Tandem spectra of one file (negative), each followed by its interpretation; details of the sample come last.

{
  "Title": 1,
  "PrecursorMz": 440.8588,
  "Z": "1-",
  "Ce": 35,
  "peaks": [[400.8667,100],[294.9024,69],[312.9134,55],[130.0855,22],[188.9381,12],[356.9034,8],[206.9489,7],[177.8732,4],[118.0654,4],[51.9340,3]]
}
Reads as inorganic or metal-containing ion. RT 92 s.

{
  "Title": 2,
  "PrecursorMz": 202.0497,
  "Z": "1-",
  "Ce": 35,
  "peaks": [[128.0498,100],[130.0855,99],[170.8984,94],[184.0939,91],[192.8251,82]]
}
Ion formula probably C11H8NO3-. Much of the strong signal is not assigned to this ion. RT 150 s.

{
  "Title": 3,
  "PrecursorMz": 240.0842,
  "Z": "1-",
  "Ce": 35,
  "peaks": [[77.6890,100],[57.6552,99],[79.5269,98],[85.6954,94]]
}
Composition C9H15NNaO5-; not identified further. Another ion of the same compound would help confirm this. Much of the strong signal is not assigned to this ion. RT 153 s.

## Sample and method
Organism or sample type: Mus musculus
Instrument: Thermo Q Exactive Orbitrap
Method: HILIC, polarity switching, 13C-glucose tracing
Genotype: wild type
Material: placenta
This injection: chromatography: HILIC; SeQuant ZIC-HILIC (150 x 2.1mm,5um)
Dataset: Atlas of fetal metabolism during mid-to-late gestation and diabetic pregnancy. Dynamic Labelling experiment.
